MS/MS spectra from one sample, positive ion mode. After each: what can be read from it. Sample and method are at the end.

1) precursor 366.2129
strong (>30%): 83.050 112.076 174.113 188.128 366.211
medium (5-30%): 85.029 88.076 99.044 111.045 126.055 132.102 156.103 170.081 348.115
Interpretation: Ranked ion formulas (unconfirmed): C16H32NO8+ 0.84. Assuming C16H32NO8+: fragment formulas: 188.128 C9H18NO3+, 174.113 C8H16NO3+, 170.081 C8H12NO3+, 156.103 C8H14NO2+, 111.045 C6H7O2+, 99.044 C5H7O2+, 85.029 C4H5O2+, 83.050 C5H7O+. Retention 1.4 min.

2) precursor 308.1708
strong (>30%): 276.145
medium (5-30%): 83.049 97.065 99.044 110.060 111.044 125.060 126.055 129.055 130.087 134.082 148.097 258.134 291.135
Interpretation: Neutral losses: CH4O to 276.145. Ranked ion formulas (unconfirmed): C13H26NO7+ 0.81. Assuming C13H26NO7+: fragment formulas: 276.145 C12H22NO6+, 258.134 C12H20NO5+, 129.055 C6H9O3+, 125.060 C7H9O2+, 111.044 C6H7O2+, 99.044 C5H7O2+, 97.065 C6H9O+, 83.049 C5H7O+. Retention 1.5 min.

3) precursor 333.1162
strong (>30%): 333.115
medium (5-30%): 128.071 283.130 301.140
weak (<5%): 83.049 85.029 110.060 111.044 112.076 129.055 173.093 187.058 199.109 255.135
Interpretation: Neutral losses: C6H10O4 to 187.058. By mass alone: 173.093 C7H13N2O3+, 129.055 C6H9O3+, 128.071 C6H10NO2+, 112.076 C6H10NO+, 111.044 C6H7O2+, 110.060 C6H8NO+, 85.029 C4H5O2+, 83.049 C5H7O+. Retention 1.5 min.

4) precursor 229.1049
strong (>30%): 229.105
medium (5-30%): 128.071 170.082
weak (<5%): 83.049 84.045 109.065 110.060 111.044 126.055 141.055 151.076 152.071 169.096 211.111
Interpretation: Ion formula probably C9H18NaO5+. The call may need more than this one scan. Retention 1.8 min.

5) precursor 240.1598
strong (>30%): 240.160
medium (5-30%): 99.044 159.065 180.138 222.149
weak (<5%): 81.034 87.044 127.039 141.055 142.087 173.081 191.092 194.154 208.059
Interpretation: Composition C13H22NO3+; not identified further. (p = 0.91). Retention 1.9 min.
Peak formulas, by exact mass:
  81.034 C5H5O+
  87.044 C4H7O2+
  99.044 C5H7O2+
  127.039 C6H7O3+
  141.055 C7H9O3+ loss of C6H13N
  142.087 C7H12NO2+ loss of C6H10O
  180.138 C11H18NO+ loss of C2H4O2
  194.154 C12H20NO+ loss of CH2O2
  222.149 C13H20NO2+ loss of H2O
  240.160 C13H22NO3+ precursor

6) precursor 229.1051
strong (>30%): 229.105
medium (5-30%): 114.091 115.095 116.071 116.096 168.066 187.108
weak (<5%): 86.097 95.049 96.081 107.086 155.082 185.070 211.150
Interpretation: By mass alone: 168.066 C8H10NO3+, 155.082 C7H11N2O2+, 96.081 C6H10N+, 86.097 C5H12N+. Possible markers: 86.097 (leucine or isoleucine immonium). Retention 2.7 min.

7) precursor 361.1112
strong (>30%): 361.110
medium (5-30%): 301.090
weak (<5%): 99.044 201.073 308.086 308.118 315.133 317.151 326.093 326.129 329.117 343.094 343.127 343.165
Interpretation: Ion formula probably C13H22NaO10+. Retention 2.7 min.

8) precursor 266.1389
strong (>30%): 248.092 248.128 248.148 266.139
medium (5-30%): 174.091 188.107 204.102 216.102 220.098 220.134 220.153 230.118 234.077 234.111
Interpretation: Likely calcium adduct ion: CaC11H25NO2Na+. (p = 0.53). Retention 3.1 min.

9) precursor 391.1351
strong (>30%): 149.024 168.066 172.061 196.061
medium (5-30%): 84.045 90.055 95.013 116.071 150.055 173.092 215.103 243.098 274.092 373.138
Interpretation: Neutral losses: C6H8O6 to 215.103. Ranked ion formulas (unconfirmed): C15H23N2O10+ 0.87. If right, neutral C15H22N2O10, [M+H]+. Assuming C15H23N2O10+: main product ions: 274.092 C11H16NO7+, 243.098 C10H15N2O5+, 215.103 C9H15N2O4+, 196.061 C9H10NO4+, 173.092 C7H13N2O3+, 172.061 C7H10NO4+, 168.066 C8H10NO3+, 150.055 C8H8NO2+, 149.024 C8H5O3+, 116.071 C5H10NO2+, 95.013 C5H3O2+, 90.055 C3H8NO2+, 84.045 C4H6NO+. Retention 3.1 min.

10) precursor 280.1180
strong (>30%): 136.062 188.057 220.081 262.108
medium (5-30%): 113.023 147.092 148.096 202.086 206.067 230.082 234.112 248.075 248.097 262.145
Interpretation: Composition C14H18NO5+; not identified further. Retention 3.2 min.

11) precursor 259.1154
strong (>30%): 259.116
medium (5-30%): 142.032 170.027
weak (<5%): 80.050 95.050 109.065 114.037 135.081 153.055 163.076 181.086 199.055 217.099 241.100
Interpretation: Composition C10H20NaO6+; not identified further. Another ion of the same compound would help confirm this. Retention 3.5 min.

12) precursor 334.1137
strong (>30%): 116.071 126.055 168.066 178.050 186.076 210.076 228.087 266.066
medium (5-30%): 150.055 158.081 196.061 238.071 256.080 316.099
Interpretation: Ion C13H20NO9+, likely [M+H]+ of C13H19NO9; structure open. (p = 0.85). Retention 3.6 min.
Peak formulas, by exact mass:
  116.071 C5H10NO2+
  126.055 C6H8NO2+
  150.055 C8H8NO2+
  158.081 C7H12NO3+
  168.066 C8H10NO3+
  178.050 C9H8NO3+
  186.076 C8H12NO4+
  196.061 C9H10NO4+
  210.076 C10H12NO4+
  228.087 C10H14NO5+
  238.071 C11H12NO5+ loss of C2H8O4
  266.066 C12H12NO6+ loss of CH8O3

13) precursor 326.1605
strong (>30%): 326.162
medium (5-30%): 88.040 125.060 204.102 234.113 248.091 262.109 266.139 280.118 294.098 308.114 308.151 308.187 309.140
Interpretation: Composition C16H24NO6+; not identified further. (p = 0.99). Retention 3.7 min.
Peak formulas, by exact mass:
  88.040 C3H6NO2+
  125.060 C7H9O2+
  204.102 C12H14NO2+
  234.113 C13H16NO3+ loss of C3H8O3
  248.091 C13H14NO4+ loss of C3H10O2
  266.139 C14H20NO4+ loss of C2H4O2
  280.118 C14H18NO5+ loss of C2H6O
  326.162 C16H24NO6+ precursor

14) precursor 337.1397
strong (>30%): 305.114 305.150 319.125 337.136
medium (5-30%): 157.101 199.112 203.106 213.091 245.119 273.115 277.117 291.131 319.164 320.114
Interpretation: Ion formula probably C16H21N2O6+. (p = 0.76). Retention 4.0 min.
Peak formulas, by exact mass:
  157.101 C12H13+
  199.112 C14H15O+
  203.106 C13H15O2+
  213.091 C14H13O2+
  305.114 C15H17N2O5+ loss of CH4O
  320.114 C16H18NO6+ loss of NH3
  337.136 C16H21N2O6+ precursor

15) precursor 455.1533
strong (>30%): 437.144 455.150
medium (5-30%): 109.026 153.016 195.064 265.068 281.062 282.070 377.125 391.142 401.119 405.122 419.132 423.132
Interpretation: Neutral losses: H2O to 437.144, 2 H2O to 419.132. Ranked ion formulas (unconfirmed): C20H22F3N4O5+ 0.20. Retention 4.2 min.

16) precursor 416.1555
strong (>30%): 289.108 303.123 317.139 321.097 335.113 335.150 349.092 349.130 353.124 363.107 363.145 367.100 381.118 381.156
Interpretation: Ion C18H26NO10+, likely [M+NH4]+ of C18H22O10; structure open. (p = 0.92). Retention 4.5 min.
Peak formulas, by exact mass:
  289.108 C16H17O5+
  303.123 C17H19O5+
  321.097 C16H17O7+ loss of C2H9NO3
  335.113 C17H19O7+ loss of CH7NO3
  349.092 C17H17O8+ loss of CH9NO2
  353.124 C17H21O8+ loss of CH5NO2
  363.107 C18H19O8+ loss of 2 H2O + NH3
  381.118 C18H21O9+ loss of H2O + NH3

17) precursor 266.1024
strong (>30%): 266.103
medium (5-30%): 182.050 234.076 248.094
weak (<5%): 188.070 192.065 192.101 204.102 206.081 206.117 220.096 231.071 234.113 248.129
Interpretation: Ion formula probably C13H16NO5+. Retention 4.7 min.

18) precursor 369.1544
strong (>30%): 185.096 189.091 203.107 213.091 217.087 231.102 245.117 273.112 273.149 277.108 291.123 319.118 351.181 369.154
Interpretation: Ion C18H25O8+, likely [M+H]+ of C18H24O8; structure open. (p = 0.88). Retention 6.4 min.
Peak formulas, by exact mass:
  185.096 C13H13O+
  189.091 C12H13O2+
  203.107 C13H15O2+
  217.087 C13H13O3+
  231.102 C14H15O3+
  245.117 C15H17O3+
  273.112 C16H17O4+ loss of C2H8O4
  273.149 C17H21O3+ loss of CH4O5
  277.108 C15H17O5+ loss of C3H8O3
  291.123 C16H19O5+ loss of C2H6O3
  319.118 C17H19O6+ loss of CH6O2
  369.154 C18H25O8+ precursor

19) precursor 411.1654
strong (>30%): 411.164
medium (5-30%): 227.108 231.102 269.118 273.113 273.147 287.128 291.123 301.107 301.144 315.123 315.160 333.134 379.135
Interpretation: Ion C20H27O9+, likely [M+H]+ of C20H26O9; structure open. (p = 0.88). Retention 6.8 min.
Peak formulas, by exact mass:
  227.108 C15H15O2+
  231.102 C14H15O3+
  269.118 C17H17O3+
  273.113 C16H17O4+
  287.128 C17H19O4+
  291.123 C16H19O5+
  301.107 C17H17O5+
  301.144 C18H21O4+
  315.123 C18H19O5+ loss of C2H8O4
  315.160 C19H23O4+ loss of CH4O5
  333.134 C18H21O6+ loss of C2H6O3
  411.164 C20H27O9+ precursor

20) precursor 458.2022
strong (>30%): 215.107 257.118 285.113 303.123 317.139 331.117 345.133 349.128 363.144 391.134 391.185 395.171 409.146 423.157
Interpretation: Ion formula probably C21H32NO10+. (p = 0.54). Retention 6.8 min.
Peak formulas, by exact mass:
  215.107 C14H15O2+
  317.139 C18H21O5+
  331.117 C18H19O6+
  345.133 C19H21O6+
  349.128 C18H21O7+
  363.144 C19H23O7+ loss of C2H9NO3
  391.185 C17H29NO9+•
  395.171 C20H27O8+ loss of CH5NO2

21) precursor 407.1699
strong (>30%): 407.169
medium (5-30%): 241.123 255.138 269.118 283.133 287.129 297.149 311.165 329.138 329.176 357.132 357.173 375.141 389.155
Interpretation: Ion C21H27O8+, likely [M+H]+ of C21H26O8; structure open. (p = 0.85). Retention 7.6 min.
Peak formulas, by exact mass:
  241.123 C16H17O2+
  255.138 C17H19O2+
  269.118 C17H17O3+
  283.133 C18H19O3+
  287.129 C17H19O4+
  297.149 C19H21O3+
  311.165 C20H23O3+ loss of CH4O5
  329.138 C19H21O5+ loss of C2H6O3
  329.176 C20H25O4+ loss of CH2O4
  407.169 C21H27O8+ precursor

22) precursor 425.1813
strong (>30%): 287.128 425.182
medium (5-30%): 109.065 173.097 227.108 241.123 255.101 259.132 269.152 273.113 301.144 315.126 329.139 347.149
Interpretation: Ion formula probably C21H29O9+. (p = 0.78). Retention 7.7 min.
Peak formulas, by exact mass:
  109.065 C7H9O+
  173.097 C12H13O+
  227.108 C15H15O2+
  241.123 C16H17O2+
  259.132 C16H19O3+
  273.113 C16H17O4+
  287.128 C17H19O4+
  301.144 C18H21O4+
  329.139 C19H21O5+ loss of C2H8O4
  347.149 C19H23O6+ loss of C2H6O3
  425.182 C21H29O9+ precursor

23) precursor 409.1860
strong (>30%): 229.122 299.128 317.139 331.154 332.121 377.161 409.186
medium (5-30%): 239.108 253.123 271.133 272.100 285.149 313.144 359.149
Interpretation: Ion C21H29O8+, likely [M+H]+ of C21H28O8; structure open. (p = 0.94). Retention 7.8 min.
Peak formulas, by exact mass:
  229.122 C15H17O2+
  271.133 C17H19O3+
  285.149 C18H21O3+
  299.128 C18H19O4+
  313.144 C19H21O4+ loss of C2H8O4
  317.139 C18H21O5+ loss of C3H8O3
  331.154 C19H23O5+ loss of C2H6O3
  359.149 C20H23O6+ loss of CH6O2
  377.161 C20H25O7+ loss of CH4O
  409.186 C21H29O8+ precursor

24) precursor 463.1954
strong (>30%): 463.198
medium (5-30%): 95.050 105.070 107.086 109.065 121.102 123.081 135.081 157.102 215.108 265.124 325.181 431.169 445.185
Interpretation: Ion formula probably C24H31O9+. A better scan would help confirm this. (p = 0.84). Retention 8.1 min.
Peak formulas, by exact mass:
  95.050 C6H7O+
  105.070 C8H9+
  107.086 C8H11+
  109.065 C7H9O+
  121.102 C9H13+
  123.081 C8H11O+
  135.081 C9H11O+
  157.102 C12H13+
  265.124 C18H17O2+
  325.181 C21H25O3+
  445.185 C24H29O8+ loss of H2O
  463.198 C24H31O9+ precursor

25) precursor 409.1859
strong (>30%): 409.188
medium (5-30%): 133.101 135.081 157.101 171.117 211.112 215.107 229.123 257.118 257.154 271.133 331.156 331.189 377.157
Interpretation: Ion C21H29O8+, likely [M+H]+ of C21H28O8; structure open. (p = 0.81). Retention 9.0 min.
Peak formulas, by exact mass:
  133.101 C10H13+
  135.081 C9H11O+
  157.101 C12H13+
  171.117 C13H15+
  211.112 C15H15O+
  215.107 C14H15O2+
  229.123 C15H17O2+
  257.118 C16H17O3+
  257.154 C17H21O2+
  271.133 C17H19O3+
  409.188 C21H29O8+ precursor

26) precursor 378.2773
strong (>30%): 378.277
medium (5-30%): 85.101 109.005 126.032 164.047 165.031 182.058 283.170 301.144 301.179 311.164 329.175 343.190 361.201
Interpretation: By mass alone: 85.101 C6H13+. Retention 9.8 min.

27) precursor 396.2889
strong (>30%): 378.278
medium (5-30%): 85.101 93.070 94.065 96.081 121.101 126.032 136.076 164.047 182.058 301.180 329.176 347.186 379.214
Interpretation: Composition C26H38NO2+; not identified further. A better scan would help confirm this. Retention 9.8 min.

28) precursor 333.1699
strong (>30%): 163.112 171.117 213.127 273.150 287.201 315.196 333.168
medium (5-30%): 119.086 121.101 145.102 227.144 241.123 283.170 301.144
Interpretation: Neutral losses: CH4O to 301.144, C2H4O2 to 273.150, C6H10O5 to 171.117. By mass alone: 171.117 C13H15+, 163.112 C11H15O+, 145.102 C11H13+, 121.101 C9H13+, 119.086 C9H11+. Retention 9.8 min.

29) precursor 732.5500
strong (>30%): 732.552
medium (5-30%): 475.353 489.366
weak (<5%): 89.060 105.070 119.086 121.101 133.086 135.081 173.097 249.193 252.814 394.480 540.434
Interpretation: By mass alone: 135.081 C9H11O+, 133.086 C6H13O3+, 121.101 C9H13+, 119.086 C9H11+, 105.070 C8H9+, 89.060 C4H9O2+. Possible markers: 89.060 (polyethylene glycol unit). Retention 10.6 min.

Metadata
Source given for the study: environmental samples
Mass spectrometer: Q Exactive
Method: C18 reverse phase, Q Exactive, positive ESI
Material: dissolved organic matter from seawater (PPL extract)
Extract: solid phase extraction (PPL), methanol
Title: Lab ETNP 2017 and 2018
Tags: DOM, marine metabolomes
Repository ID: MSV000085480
